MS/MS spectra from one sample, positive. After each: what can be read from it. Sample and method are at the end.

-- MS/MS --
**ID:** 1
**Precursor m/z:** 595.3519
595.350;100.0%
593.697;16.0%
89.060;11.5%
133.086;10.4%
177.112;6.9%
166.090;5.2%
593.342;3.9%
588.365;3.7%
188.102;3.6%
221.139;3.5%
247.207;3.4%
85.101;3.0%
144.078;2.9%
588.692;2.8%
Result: Low-mass fragments fit 89.060 C4H9O2+, 85.101 C6H13+. Commonly read as 89.060 (polyethylene glycol unit), though other structures fit. tR 6.1 min.

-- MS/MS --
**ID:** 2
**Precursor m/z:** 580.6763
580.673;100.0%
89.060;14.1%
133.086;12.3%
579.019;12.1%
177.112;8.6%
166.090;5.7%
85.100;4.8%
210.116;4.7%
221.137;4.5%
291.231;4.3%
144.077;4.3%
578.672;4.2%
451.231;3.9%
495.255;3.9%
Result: Low-mass fragments fit 89.060 C4H9O2+. Commonly read as 89.060 (polyethylene glycol unit), though other structures fit. tR 6.1 min.

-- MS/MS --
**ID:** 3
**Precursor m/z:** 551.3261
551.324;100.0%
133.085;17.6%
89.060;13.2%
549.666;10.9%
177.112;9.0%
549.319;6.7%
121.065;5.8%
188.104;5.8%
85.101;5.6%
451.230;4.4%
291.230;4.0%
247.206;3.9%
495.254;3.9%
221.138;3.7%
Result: Low-mass fragments fit 121.065 C8H9O+, 89.060 C4H9O2+, 85.101 C6H13+. Commonly read as 89.060 (polyethylene glycol unit), though other structures fit. tR 6.1 min.

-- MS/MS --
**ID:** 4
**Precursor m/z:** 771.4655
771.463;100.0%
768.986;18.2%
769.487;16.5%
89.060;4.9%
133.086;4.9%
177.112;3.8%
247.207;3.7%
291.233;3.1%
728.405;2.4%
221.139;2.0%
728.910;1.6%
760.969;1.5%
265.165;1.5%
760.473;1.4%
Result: Low-mass fragments fit 133.086 C6H13O3+, 89.060 C4H9O2+. Commonly read as 133.086 (polyethylene glycol unit), 89.060 (polyethylene glycol unit), though other structures fit. tR 6.1 min.

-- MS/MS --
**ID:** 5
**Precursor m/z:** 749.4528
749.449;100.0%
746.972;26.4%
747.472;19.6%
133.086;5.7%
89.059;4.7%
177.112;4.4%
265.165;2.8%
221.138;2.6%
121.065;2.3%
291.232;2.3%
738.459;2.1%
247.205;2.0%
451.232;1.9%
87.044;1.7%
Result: Low-mass fragments fit 89.059 C4H9O2+, 87.044 C4H7O2+. Commonly read as 89.059 (polyethylene glycol unit), though other structures fit. tR 6.1 min.

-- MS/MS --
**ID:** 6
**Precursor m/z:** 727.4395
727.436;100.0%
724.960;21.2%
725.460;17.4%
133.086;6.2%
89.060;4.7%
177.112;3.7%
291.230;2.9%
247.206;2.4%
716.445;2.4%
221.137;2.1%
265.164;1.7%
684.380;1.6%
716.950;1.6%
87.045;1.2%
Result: Low-mass fragments fit 89.060 C4H9O2+, 87.045 C4H7O2+. Commonly read as 89.060 (polyethylene glycol unit), though other structures fit. tR 6.1 min.

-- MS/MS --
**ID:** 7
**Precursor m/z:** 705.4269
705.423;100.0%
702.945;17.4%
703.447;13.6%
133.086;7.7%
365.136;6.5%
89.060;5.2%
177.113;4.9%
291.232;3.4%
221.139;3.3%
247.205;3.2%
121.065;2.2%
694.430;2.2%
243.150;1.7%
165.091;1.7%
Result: Low-mass fragments fit 165.091 C10H13O2+, 121.065 C8H9O+, 89.060 C4H9O2+. Commonly read as 89.060 (polyethylene glycol unit), though other structures fit. tR 6.1 min.

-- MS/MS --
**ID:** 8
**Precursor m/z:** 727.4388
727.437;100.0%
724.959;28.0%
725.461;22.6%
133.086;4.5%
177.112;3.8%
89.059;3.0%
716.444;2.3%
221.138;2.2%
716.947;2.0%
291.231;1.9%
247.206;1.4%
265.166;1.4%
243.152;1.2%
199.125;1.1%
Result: Low-mass fragments fit 133.086 C6H13O3+, 89.059 C4H9O2+. Commonly read as 133.086 (polyethylene glycol unit), though other structures fit. tR 6.1 min.

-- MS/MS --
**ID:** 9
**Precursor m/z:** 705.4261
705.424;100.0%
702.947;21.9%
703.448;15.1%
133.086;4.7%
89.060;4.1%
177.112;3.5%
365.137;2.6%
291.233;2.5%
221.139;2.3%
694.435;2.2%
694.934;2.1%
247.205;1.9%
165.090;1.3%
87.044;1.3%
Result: Low-mass fragments fit 89.060 C4H9O2+, 87.044 C4H7O2+. Commonly read as 89.060 (polyethylene glycol unit), though other structures fit. tR 6.1 min.

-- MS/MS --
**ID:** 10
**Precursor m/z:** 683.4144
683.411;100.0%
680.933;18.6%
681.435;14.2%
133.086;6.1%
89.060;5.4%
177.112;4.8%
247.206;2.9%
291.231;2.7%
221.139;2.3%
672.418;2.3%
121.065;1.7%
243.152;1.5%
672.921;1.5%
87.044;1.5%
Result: Low-mass fragments fit 121.065 C8H9O+, 89.060 C4H9O2+, 87.044 C4H7O2+. Commonly read as 89.060 (polyethylene glycol unit), though other structures fit. tR 6.1 min.

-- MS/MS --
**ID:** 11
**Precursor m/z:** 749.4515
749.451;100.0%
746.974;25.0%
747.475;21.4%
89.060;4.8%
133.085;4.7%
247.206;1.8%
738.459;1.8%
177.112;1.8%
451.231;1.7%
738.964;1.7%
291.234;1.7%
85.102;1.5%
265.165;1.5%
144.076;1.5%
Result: Low-mass fragments fit 144.076 C5H10N3O2+, 89.060 C4H9O2+, 85.102 C6H13+. Commonly read as 89.060 (polyethylene glycol unit), though other structures fit. tR 6.1 min.

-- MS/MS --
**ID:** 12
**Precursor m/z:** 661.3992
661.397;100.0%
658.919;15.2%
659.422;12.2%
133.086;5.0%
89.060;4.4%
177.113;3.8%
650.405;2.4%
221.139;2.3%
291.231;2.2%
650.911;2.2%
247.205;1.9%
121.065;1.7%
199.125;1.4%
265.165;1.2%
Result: Tentative composition C30H61O15+. tR 6.2 min.

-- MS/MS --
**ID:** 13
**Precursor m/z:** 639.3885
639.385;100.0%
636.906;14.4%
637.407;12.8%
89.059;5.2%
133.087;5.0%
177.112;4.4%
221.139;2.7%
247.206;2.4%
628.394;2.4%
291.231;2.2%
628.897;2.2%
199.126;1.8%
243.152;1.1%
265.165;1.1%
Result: Low-mass fragments fit 133.087 C6H13O3+, 89.059 C4H9O2+. Commonly read as 133.087 (polyethylene glycol unit), 89.059 (polyethylene glycol unit), though other structures fit. tR 6.2 min.

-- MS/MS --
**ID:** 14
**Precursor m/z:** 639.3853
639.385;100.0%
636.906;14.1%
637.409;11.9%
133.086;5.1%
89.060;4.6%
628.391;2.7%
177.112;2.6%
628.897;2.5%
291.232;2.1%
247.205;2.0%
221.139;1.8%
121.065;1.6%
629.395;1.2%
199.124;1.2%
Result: Low-mass fragments fit 121.065 C8H9O+, 89.060 C4H9O2+. Commonly read as 89.060 (polyethylene glycol unit), though other structures fit. tR 6.2 min.

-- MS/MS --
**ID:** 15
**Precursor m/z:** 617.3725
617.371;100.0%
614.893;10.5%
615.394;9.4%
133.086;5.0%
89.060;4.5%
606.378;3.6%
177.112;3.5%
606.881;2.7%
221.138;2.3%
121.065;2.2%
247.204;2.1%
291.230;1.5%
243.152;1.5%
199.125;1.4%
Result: Low-mass fragments fit 133.086 C6H13O3+, 121.065 C8H9O+, 89.060 C4H9O2+. Commonly read as 133.086 (polyethylene glycol unit), 89.060 (polyethylene glycol unit), though other structures fit. tR 6.2 min.

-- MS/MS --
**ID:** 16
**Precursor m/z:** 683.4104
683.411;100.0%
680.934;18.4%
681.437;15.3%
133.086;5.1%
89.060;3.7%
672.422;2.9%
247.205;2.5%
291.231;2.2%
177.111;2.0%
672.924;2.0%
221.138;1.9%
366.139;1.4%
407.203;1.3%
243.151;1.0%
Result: Low-mass fragments fit 89.060 C4H9O2+. Commonly read as 89.060 (polyethylene glycol unit), though other structures fit. tR 6.2 min.

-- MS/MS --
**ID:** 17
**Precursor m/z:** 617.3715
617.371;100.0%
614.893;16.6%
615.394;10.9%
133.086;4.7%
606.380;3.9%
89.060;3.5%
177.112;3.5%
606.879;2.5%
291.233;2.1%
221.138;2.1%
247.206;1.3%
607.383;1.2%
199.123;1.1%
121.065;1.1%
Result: Low-mass fragments fit 133.086 C6H13O3+, 121.065 C8H9O+, 89.060 C4H9O2+. Commonly read as 133.086 (polyethylene glycol unit), 89.060 (polyethylene glycol unit), though other structures fit. tR 6.2 min.

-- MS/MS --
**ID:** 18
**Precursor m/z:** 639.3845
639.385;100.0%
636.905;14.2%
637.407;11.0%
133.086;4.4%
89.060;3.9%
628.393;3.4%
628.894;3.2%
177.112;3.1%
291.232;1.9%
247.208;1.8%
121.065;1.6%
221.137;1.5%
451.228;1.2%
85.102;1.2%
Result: Low-mass fragments fit 133.086 C6H13O3+, 121.065 C8H9O+, 89.060 C4H9O2+, 85.102 C6H13+. Commonly read as 133.086 (polyethylene glycol unit), 89.060 (polyethylene glycol unit), though other structures fit. tR 6.2 min.

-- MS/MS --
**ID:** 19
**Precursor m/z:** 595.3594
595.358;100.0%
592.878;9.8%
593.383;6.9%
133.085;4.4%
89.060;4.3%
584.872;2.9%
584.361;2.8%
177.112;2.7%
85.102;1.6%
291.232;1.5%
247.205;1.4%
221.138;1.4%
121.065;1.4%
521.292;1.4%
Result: Low-mass fragments fit 121.065 C8H9O+, 89.060 C4H9O2+, 85.102 C6H13+. Commonly read as 89.060 (polyethylene glycol unit), though other structures fit. tR 6.2 min.

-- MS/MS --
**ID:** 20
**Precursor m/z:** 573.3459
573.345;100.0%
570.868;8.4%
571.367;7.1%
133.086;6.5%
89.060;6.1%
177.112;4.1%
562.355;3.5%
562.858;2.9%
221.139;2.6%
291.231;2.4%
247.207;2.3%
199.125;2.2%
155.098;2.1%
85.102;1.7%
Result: Low-mass fragments fit 133.086 C6H13O3+, 89.060 C4H9O2+, 85.102 C6H13+. Commonly read as 133.086 (polyethylene glycol unit), 89.060 (polyethylene glycol unit), though other structures fit. tR 6.2 min.

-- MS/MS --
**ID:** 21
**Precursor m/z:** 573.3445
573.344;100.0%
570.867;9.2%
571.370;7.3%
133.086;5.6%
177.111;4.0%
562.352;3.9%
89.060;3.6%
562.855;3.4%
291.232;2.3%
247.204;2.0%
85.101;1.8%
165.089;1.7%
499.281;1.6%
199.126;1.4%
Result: Low-mass fragments fit 133.086 C6H13O3+, 89.060 C4H9O2+, 85.101 C6H13+. Commonly read as 133.086 (polyethylene glycol unit), 89.060 (polyethylene glycol unit), though other structures fit. tR 6.2 min.

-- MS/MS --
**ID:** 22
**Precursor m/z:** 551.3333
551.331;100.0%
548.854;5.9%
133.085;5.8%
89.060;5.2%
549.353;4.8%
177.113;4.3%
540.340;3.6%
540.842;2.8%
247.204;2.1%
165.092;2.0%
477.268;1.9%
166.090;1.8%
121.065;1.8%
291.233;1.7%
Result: Low-mass fragments fit 165.092 C10H13O2+, 121.065 C8H9O+, 89.060 C4H9O2+. Commonly read as 89.060 (polyethylene glycol unit), though other structures fit. tR 6.2 min.

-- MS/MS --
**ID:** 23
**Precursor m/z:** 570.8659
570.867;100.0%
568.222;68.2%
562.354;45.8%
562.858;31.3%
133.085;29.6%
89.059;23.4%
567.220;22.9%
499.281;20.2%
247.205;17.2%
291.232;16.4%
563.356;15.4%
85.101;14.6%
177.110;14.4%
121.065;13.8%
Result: Low-mass fragments fit 121.065 C8H9O+, 89.059 C4H9O2+, 85.101 C6H13+. Commonly read as 89.059 (polyethylene glycol unit), though other structures fit. tR 6.2 min.

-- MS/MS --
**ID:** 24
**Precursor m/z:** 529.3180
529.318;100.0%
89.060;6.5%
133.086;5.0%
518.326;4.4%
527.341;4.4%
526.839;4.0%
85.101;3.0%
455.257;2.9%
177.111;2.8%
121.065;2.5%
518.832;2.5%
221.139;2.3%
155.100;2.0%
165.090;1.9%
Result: Tentative composition C31H45O7+. This scan alone may not settle the call. tR 6.2 min.

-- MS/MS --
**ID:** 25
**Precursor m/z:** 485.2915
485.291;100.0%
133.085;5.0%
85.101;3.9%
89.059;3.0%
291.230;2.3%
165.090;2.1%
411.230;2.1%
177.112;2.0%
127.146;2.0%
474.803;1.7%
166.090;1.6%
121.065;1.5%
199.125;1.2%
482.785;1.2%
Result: Low-mass fragments fit 121.065 C8H9O+, 89.059 C4H9O2+, 85.101 C6H13+. Commonly read as 89.059 (polyethylene glycol unit), though other structures fit. tR 6.2 min.

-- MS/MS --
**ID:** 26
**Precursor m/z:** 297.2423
279.232;100.0% (C18H31O2+)
169.122;37.8% (C10H17O2+)
81.070;18.0% (C6H9+)
95.086;14.5% (C7H11+)
109.102;14.5%
123.115;10.2%
153.127;8.7% (C10H17O+)
280.228;8.6%
155.142;8.5% (C10H19O+)
170.126;8.0%
83.087;7.4%
251.244;7.4%
183.138;5.6% (C11H19O2+)
209.150;5.5%
Result: Likely formula C18H32O3 ([M+H]+, ion C18H33O3+). This scan alone may not settle the call. tR 6.2 min.

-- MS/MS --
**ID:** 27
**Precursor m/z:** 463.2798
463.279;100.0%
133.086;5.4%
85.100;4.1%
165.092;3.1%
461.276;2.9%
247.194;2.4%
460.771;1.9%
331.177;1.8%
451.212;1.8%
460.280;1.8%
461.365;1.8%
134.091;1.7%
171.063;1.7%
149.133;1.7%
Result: Tentative composition C25H39N2O6+. tR 6.3 min.

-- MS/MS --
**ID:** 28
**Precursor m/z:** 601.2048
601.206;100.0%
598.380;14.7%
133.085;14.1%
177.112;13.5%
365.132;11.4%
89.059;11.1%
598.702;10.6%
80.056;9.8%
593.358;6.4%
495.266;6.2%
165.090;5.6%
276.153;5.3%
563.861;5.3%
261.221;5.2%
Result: Tentative composition C32H34NaO10+. This scan alone may not settle the call. tR 6.3 min.

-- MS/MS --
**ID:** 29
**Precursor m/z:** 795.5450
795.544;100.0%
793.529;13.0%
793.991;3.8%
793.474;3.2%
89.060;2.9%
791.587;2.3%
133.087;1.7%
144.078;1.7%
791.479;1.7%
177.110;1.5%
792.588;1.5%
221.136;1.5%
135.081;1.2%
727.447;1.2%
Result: Tentative composition C39H80NaO14+. This ion alone may not settle the call. tR 6.3 min.

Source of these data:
Organism: Homo sapiens
Instrument: maXis
Sample: material: feces
Project: Danone fermentation study
MassIVE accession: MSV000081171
